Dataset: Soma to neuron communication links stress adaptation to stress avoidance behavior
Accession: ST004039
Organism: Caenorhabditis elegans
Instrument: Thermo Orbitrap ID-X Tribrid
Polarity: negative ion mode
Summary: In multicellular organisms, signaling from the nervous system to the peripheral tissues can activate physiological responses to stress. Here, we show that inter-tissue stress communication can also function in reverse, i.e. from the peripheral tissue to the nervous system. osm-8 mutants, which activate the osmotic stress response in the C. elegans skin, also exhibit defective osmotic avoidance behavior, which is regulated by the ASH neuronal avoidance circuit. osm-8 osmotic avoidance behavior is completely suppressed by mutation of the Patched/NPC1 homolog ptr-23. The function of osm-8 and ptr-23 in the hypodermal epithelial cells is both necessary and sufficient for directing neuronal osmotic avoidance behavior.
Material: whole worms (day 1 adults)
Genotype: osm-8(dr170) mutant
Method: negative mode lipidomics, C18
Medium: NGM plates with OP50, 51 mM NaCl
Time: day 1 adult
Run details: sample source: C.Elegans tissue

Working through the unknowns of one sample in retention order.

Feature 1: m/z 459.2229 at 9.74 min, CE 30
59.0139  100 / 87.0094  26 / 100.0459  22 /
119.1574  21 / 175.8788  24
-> Tentative composition C22H35O10-. The spectrum may be mixed.
Fragment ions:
- 87.0094 C3H3O3-
- 59.0139 C2H3O2-

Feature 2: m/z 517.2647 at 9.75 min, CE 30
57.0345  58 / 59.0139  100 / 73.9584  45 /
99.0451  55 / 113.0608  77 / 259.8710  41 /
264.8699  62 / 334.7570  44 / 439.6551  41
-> Tentative composition C25H41O11-. The spectrum may be mixed.
Fragment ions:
- 113.0608 C6H9O2-
- 99.0451 C5H7O2-
- 59.0139 C2H3O2-
- 57.0345 C3H5O-

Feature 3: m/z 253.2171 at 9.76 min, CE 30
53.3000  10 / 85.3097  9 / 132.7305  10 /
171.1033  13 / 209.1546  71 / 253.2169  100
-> Composition C16H29O2-; not identified further. Class: Fatty Acyls. Possibly formed in the source. The spectrum may be mixed.
Fragment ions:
- 253.2169 C16H29O2- (precursor)
- 209.1546 C13H21O2- (C3H8 lost)

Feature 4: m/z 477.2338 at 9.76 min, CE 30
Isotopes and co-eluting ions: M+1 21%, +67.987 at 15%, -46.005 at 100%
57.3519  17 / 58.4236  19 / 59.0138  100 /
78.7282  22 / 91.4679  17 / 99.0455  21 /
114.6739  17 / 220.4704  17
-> Composition C22H37O11-; not identified further. A better scan would help confirm this.
Fragment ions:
- 99.0455 C5H7O2-
- 59.0138 C2H3O2-

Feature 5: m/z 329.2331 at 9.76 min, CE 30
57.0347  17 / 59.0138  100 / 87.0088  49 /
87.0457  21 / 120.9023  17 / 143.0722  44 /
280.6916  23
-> Tentative composition C18H33O5-. The spectrum may be mixed.
Fragment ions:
- 143.0722 C7H11O3-
- 87.0457 C4H7O2-
- 87.0088 C3H3O3-
- 59.0138 C2H3O2-
- 57.0347 C3H5O-

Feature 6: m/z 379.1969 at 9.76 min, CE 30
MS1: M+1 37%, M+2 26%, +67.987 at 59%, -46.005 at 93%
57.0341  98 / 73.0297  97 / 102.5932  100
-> Composition C17H31O9-; not identified further. Another ion of the same compound would help confirm this.
Fragment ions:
- 73.0297 C3H5O2-
- 57.0341 C3H5O-

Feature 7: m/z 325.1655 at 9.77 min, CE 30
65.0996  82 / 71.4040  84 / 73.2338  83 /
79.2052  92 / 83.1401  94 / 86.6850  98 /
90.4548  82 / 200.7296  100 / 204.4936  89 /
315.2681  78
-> Tentative composition C17H25O6-. Another ion of the same compound would help confirm this. Much of the strong signal is not assigned to this ion. The spectrum may be mixed.

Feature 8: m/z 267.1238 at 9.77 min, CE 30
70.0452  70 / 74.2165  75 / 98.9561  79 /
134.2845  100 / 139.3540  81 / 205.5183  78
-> Tentative composition C14H19O5-. A better scan would help confirm this. The spectrum may be mixed.

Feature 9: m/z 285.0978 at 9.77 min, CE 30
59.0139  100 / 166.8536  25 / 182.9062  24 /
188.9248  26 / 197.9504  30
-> Tentative composition C13H17O7-. The spectrum may be mixed.

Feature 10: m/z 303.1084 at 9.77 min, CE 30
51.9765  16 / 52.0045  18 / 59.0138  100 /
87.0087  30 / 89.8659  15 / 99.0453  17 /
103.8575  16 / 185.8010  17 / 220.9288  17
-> Tentative composition C13H19O8-. The spectrum may be mixed.
Fragment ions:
- 99.0453 C5H7O2-
- 87.0087 C3H3O3-
- 59.0138 C2H3O2-

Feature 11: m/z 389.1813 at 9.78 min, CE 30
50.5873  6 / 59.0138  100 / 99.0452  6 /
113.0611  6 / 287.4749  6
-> Composition C18H29O9-; not identified further. The spectrum may be mixed.
Fragment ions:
- 113.0611 C6H9O2-
- 99.0452 C5H7O2-
- 59.0138 C2H3O2-

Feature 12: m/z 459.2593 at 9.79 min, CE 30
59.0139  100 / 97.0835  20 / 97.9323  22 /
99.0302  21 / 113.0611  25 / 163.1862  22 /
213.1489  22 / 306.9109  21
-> Tentative composition C23H39O9-. The spectrum may be mixed.
Fragment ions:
- 213.1489 C12H21O3-
- 113.0611 C6H9O2-
- 59.0139 C2H3O2-

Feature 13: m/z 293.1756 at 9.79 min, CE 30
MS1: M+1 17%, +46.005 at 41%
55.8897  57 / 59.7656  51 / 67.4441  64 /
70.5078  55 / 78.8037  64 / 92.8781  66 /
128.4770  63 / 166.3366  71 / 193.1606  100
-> Composition C17H25O4-; not identified further. A better scan would help confirm this. Much of the strong signal is not assigned to this ion.

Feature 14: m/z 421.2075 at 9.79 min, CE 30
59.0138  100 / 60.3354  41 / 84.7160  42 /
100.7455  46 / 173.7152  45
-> Composition C19H33O10-; not identified further. Another ion of the same compound would help confirm this. Much of the strong signal is not assigned to this ion. The spectrum may be mixed.

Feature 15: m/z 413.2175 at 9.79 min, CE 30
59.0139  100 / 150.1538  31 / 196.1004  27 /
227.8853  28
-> Tentative composition C21H33O8-. The spectrum may be mixed.
Fragment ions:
- 59.0139 C2H3O2-

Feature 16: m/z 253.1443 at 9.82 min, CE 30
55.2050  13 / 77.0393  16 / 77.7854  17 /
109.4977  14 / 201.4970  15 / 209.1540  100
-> Ion C14H21O4-, likely [M-H]- of C14H22O4; structure open. A better scan would help confirm this. The spectrum may be mixed.
Structure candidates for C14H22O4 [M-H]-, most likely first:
- C=C1C(=O)OC(CCCCCCCC)C1C(=O)O 0.23
- 4-methyl-2-octyl-5-oxo-2H-furan-3-carboxylic acid, CCCCCCCCC1OC(=O)C(C)=C1C(=O)O 0.04
- other 0.73
Fragment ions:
- 209.1540 C13H21O2- (CO2 lost)
- 77.0393 C6H5-

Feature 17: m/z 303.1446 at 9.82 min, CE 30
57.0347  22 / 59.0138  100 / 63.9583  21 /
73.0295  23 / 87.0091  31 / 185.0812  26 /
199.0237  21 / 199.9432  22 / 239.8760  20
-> Tentative composition C14H23O7-. The spectrum may be mixed.
Fragment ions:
- 185.0812 C9H13O4-
- 87.0091 C3H3O3-
- 73.0295 C3H5O2-
- 59.0138 C2H3O2-
- 57.0347 C3H5O-

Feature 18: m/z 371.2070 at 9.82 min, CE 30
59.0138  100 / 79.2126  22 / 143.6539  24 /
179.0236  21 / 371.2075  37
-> Composition C19H31O7-; not identified further. A better scan would help confirm this. The spectrum may be mixed.
Fragment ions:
- 371.2075 C19H31O7- (precursor)
- 59.0138 C2H3O2-

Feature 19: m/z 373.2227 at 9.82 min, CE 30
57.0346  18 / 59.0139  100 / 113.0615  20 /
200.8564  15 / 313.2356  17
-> Tentative composition C19H33O7-. The spectrum may be mixed.
Fragment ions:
- 113.0615 C6H9O2-
- 59.0139 C2H3O2-
- 57.0346 C3H5O-

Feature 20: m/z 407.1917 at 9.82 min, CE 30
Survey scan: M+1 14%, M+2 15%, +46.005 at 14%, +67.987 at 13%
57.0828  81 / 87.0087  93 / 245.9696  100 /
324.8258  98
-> Tentative composition C18H31O10-. Much of the strong signal is not assigned to this ion.

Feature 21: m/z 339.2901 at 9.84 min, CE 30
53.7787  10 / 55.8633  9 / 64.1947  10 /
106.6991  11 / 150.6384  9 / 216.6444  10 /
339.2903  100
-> Tentative composition C21H39O3-. A better scan would help confirm this. The spectrum may be mixed.

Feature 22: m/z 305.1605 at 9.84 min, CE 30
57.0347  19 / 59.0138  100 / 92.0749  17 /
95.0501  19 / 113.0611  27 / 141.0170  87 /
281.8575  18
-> Tentative composition C14H25O7-. A better scan would help confirm this. The spectrum may be mixed.
Fragment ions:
- 113.0611 C6H9O2-
- 95.0501 C6H7O-
- 59.0138 C2H3O2-
- 57.0347 C3H5O-

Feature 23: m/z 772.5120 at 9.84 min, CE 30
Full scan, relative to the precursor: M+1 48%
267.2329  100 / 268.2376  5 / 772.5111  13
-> Tentative composition C41H75NO10P-. Class: Glycerophospholipids. A better scan would help confirm this.
Fragment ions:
- 772.5111 C41H75NO10P- (precursor)
- 267.2329 C17H31O2-

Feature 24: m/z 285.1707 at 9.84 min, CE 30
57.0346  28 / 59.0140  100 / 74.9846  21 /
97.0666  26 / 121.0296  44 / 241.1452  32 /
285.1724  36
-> Tentative composition C15H25O5-. The spectrum may be mixed.
Fragment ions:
- 285.1724 C15H25O5- (precursor)
- 241.1452 C13H21O4- (C2H4O lost)
- 121.0296 C7H5O2-
- 97.0666 C6H9O-
- 59.0140 C2H3O2-
- 57.0346 C3H5O-

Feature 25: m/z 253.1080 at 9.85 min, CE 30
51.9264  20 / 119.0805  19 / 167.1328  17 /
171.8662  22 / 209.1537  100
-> Tentative composition C13H17O5-. Another ion of the same compound would help confirm this. The spectrum may be mixed.

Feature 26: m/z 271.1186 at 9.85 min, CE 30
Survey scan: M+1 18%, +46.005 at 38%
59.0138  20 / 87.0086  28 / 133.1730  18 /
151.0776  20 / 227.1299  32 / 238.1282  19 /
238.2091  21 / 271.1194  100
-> Tentative composition C13H19O6-.

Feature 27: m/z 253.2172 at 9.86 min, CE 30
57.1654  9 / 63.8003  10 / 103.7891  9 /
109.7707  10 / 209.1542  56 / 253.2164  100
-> Ion C16H29O2-, likely [M-H]- of C16H30O2; structure open. A better scan would help confirm this. The spectrum may be mixed.
Fragment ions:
- 253.2164 C16H29O2- (precursor)
- 209.1542 C13H21O2- (C3H8 lost)

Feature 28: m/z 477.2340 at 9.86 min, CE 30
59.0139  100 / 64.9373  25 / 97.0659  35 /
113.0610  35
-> Composition C22H37O11-; not identified further. A better scan would help confirm this. The spectrum may be mixed.
Fragment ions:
- 113.0610 C6H9O2-
- 97.0659 C6H9O-
- 59.0139 C2H3O2-

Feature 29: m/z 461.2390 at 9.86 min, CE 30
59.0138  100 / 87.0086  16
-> Composition C22H37O10-; not identified further. A better scan would help confirm this. The spectrum may be mixed.
Fragment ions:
- 87.0086 C3H3O3-
- 59.0138 C2H3O2-
